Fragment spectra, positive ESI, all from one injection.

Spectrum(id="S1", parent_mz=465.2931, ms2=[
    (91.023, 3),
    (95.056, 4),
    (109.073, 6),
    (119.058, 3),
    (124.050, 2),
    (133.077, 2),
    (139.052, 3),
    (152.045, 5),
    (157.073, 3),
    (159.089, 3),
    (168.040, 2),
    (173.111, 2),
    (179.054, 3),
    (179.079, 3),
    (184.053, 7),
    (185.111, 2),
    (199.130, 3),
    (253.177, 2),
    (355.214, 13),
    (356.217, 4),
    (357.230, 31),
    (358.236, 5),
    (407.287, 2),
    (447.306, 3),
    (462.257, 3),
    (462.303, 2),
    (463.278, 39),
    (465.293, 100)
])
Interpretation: By mass alone: 168.040 C6H6N3O3+, 152.045 C6H6N3O2+, 124.050 C5H6N3O+. RT 382 s.

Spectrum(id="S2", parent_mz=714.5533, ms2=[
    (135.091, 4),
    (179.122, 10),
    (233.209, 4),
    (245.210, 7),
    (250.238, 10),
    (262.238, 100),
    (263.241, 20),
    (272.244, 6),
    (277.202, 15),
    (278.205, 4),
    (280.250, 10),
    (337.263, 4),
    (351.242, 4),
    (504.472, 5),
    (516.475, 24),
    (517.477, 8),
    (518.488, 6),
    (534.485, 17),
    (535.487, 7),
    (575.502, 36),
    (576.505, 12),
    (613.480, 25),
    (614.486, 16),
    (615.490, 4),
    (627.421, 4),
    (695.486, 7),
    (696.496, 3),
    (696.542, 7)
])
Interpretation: A weak lead: HexCer 34:2;O3, C40H75NO9, [M+H]+. RT 419 s.
Peak formulas, by exact mass: 262.238 = C14H32NO3+; 277.202 = C14H29O5+; 575.502 = C37H67O4+; 613.480 = C39H65O5+; 696.542 = C40H74NO8+ (loss of H2O)

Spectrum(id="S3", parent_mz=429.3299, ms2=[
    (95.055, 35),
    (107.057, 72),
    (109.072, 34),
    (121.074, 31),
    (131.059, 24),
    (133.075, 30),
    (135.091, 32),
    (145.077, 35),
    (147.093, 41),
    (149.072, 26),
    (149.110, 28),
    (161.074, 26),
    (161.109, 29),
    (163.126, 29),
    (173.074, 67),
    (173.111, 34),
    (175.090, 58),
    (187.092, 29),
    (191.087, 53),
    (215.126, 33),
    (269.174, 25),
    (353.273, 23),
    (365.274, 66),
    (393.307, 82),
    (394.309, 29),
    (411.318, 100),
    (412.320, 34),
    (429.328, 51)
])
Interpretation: Losses from the precursor: H2O to 411.318, 2 H2O to 393.307. RT 395 s.

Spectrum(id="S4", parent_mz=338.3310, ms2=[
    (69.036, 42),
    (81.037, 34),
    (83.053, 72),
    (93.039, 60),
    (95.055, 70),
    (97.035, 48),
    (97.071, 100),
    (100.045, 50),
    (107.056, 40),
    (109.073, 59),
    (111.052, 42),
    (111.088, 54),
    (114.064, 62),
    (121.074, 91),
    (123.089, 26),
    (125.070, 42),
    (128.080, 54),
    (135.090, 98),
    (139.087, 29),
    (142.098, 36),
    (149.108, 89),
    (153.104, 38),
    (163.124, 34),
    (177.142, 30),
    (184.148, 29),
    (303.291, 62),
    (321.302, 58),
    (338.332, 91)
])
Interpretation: No annotation. RT 407 s.

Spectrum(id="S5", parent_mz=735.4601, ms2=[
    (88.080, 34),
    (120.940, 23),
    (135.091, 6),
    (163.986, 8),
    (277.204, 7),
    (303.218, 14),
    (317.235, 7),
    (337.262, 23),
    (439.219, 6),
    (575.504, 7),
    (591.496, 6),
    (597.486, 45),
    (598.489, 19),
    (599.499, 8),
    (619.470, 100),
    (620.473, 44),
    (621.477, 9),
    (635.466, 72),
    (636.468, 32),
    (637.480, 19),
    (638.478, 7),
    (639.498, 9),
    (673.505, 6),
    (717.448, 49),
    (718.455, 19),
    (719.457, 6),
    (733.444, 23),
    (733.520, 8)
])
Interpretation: Tentative composition C39H69NaO9P+. A better scan would help confirm this. RT 418 s.

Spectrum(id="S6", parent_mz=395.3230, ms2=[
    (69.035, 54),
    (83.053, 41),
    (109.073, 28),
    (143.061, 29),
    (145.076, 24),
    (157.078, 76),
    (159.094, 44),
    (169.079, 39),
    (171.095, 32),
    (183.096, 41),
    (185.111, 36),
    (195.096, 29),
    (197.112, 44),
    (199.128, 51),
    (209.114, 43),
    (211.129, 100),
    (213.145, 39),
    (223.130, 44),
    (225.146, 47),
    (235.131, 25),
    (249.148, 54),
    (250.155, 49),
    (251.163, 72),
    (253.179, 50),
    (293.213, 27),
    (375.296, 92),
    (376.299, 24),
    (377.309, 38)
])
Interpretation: By mass alone: 145.076 C9H9N2+, 143.061 C9H7N2+. RT 394 s.

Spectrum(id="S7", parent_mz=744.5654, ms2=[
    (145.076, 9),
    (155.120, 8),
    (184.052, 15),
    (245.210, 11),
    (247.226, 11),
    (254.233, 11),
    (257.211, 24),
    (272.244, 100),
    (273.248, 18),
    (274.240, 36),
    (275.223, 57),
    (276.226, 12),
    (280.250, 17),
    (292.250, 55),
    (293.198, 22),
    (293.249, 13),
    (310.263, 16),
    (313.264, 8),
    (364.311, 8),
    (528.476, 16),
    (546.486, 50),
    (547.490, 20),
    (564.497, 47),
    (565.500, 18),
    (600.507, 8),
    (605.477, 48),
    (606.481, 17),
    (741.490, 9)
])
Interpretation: Tentative composition C41H78NO10+. RT 382 s.

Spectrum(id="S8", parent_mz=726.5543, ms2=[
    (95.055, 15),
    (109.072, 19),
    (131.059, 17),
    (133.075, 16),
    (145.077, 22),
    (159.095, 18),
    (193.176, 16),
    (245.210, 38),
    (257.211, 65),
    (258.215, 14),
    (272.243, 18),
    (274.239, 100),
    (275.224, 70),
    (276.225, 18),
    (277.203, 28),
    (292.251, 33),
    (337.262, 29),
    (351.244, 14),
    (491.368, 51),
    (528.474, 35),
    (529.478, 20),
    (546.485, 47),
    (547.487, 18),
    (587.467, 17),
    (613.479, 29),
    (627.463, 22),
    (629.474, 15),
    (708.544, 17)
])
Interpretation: Probably HexCer 35:3;O3, C41H75NO9, as [M+H]+. A better scan would help confirm this. RT 385 s.
Peak formulas, by exact mass: 245.210 = C14H29O3+; 257.211 = C15H29O3+; 274.239 = C15H32NO3+; 275.224 = C18H29NO+•; 277.203 = C17H27NO2+•; 337.262 = C20H35NO3+•; 529.478 = C39H61+; 613.479 = C39H65O5+; 627.463 = C39H63O6+ (loss of C2H13NO3); 708.544 = C41H74NO8+ (loss of H2O)

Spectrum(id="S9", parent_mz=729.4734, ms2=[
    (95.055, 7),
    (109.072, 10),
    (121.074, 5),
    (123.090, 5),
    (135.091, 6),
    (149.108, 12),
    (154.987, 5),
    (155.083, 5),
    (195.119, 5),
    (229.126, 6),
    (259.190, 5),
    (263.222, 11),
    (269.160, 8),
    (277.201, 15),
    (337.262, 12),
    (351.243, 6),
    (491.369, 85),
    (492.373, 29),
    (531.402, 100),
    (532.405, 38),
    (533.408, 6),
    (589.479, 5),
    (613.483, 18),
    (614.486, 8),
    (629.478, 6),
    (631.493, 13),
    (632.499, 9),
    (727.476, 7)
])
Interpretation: Tentative composition C39H70O10P+. This ion alone may not settle the call. RT 390 s.
Peak formulas, by exact mass: 155.083 = C5H16O3P+; 259.190 = C14H27O4+; 263.222 = C14H31O4+; 269.160 = C11H25O7+; 277.201 = C14H29O5+; 531.402 = C33H55O5+; 629.478 = C39H65O6+ (loss of H5O4P); 631.493 = C39H67O6+ (loss of H3PO4)

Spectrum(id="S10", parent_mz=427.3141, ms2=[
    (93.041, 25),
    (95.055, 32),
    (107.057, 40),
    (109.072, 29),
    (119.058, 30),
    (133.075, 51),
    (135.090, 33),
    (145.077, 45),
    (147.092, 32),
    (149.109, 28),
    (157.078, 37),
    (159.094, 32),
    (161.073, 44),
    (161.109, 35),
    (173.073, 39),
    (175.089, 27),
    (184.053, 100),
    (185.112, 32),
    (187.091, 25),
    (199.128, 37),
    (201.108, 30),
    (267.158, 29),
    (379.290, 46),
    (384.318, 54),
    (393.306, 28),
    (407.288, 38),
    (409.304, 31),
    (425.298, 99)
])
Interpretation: By mass alone: 147.092 C9H11N2+. RT 371 s.

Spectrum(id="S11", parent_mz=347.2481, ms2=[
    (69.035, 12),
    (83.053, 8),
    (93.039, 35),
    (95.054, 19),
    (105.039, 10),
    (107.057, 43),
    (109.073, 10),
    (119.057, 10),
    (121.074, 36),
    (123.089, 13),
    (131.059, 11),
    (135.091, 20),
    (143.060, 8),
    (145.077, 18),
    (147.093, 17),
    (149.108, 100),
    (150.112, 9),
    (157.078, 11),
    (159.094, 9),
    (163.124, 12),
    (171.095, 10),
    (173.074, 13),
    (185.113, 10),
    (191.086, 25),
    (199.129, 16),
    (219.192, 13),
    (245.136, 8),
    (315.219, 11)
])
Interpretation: By mass alone: 143.060 C9H7N2+, 135.091 C8H11N2+. RT 378 s.

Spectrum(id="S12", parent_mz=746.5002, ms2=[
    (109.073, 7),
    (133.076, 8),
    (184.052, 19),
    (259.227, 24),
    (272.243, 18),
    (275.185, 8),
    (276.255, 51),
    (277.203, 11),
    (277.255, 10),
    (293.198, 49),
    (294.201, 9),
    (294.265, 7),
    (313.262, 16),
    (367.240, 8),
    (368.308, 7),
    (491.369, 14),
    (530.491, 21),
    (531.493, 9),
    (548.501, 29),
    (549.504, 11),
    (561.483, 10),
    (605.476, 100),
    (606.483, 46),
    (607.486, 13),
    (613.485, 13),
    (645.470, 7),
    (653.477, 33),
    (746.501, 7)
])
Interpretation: Probably PS 33:2, C39H72NO10P, as [M+H]+. RT 387 s.
Peak formulas, by exact mass: 259.227 = C15H31O3+; 275.185 = C14H27O5+; 276.255 = C15H34NO3+; 277.203 = C17H27NO2+•; 293.198 = C17H27NO3+•; 530.491 = C35H64NO2+; 548.501 = C35H66NO3+; 605.476 = C37H65O6+; 606.483 = C33H69NO6P+; 653.477 = C34H70O9P+ (loss of C5H3NO); 746.501 = C39H73NO10P+ precursor

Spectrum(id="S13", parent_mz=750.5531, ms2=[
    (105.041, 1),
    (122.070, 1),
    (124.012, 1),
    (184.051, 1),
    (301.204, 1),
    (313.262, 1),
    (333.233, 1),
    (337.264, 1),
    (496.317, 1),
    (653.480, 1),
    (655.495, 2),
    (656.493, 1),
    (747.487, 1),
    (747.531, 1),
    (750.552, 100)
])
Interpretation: Tentative composition C41H77NNaO9+. A better scan would help confirm this. RT 428 s.

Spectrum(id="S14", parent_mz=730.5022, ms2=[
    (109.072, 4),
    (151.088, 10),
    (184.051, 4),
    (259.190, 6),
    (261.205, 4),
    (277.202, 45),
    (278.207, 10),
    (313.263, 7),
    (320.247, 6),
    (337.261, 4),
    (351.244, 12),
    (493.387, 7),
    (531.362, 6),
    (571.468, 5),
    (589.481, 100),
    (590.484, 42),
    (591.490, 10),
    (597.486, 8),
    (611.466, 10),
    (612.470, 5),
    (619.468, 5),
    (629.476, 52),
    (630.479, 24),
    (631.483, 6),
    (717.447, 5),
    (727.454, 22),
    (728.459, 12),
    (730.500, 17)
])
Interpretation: Tentative composition C39H73NO9P+. RT 409 s.
Peak formulas, by exact mass: 259.190 = C14H27O4+; 261.205 = C14H29O4+; 277.202 = C14H29O5+; 493.387 = C30H53O5+; 589.481 = C37H65O5+; 611.466 = C32H68O8P+; 619.468 = C34H68O7P+; 730.500 = C39H73NO9P+ precursor

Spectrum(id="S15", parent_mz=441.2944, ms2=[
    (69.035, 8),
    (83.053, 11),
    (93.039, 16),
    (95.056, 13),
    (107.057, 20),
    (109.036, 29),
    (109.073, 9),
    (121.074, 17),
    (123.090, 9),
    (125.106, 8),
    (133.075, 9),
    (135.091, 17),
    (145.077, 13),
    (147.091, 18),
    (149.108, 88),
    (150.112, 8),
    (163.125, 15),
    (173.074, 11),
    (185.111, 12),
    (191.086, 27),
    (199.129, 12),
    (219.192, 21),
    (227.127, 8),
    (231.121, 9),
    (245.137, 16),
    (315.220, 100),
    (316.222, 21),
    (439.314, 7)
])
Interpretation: By mass alone: 147.091 C9H11N2+, 135.091 C8H11N2+, 133.075 C8H9N2+. RT 376 s.

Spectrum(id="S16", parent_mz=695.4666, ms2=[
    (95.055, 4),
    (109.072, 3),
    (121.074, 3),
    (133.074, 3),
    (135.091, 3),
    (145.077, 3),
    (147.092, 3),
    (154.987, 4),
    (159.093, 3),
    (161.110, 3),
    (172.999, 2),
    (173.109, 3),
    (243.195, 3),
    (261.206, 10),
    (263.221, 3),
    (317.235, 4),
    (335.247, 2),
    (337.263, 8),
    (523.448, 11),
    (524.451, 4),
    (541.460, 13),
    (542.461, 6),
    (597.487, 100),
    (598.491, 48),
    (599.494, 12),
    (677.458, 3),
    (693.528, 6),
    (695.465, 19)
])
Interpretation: Tentative composition C39H68O8P+. RT 413 s.
Peak formulas, by exact mass: 261.206 = C14H29O4+; 541.460 = C36H61O3+; 597.487 = C39H65O4+ (loss of H3PO4); 695.465 = C39H68O8P+ precursor

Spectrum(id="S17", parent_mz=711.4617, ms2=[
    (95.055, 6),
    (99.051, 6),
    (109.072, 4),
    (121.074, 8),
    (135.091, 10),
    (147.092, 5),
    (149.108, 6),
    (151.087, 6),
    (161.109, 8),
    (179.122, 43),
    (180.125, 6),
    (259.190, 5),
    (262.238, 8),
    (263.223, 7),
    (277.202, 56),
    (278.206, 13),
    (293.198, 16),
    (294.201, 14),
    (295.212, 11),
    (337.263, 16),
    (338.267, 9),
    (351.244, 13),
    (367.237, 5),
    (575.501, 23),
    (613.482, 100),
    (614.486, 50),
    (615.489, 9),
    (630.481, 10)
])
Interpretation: Losses from the precursor: H3PO4 to 613.482. By mass alone: 151.087 C8H11N2O+, 147.092 C9H11N2+, 135.091 C8H11N2+. RT 420 s.

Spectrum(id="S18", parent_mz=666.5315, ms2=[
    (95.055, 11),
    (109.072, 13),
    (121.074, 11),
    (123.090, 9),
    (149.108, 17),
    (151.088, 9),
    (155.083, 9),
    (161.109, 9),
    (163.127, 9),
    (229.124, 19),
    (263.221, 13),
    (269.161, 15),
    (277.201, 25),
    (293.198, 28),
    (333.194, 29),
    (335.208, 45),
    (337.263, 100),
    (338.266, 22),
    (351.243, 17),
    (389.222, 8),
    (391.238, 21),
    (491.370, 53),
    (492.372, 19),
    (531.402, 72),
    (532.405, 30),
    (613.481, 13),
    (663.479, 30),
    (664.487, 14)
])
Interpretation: No annotation. RT 417 s.

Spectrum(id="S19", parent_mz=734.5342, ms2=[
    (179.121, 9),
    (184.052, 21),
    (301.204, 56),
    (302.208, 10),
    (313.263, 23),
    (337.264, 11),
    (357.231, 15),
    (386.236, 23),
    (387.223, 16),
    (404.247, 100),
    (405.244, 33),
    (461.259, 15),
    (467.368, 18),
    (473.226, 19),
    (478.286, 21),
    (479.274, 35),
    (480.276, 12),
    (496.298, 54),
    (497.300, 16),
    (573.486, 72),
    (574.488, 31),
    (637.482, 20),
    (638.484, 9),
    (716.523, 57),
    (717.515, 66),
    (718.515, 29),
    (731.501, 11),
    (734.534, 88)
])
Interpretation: Tentative composition C44H73NNaO6+. This spectrum alone may not be enough to confirm it. RT 396 s.

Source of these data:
Organism or sample type: Clitocybe sclerotoidea
Instrument: impact HD
This injection: setting: wild collected, mushroom festival, rural; material: mushroom fruiting body tissue; extract: methanol
Project: Mount Pisgah Mushrooms 2019 Samples
Tags: Mushrooms, Mount Pisgah
Repository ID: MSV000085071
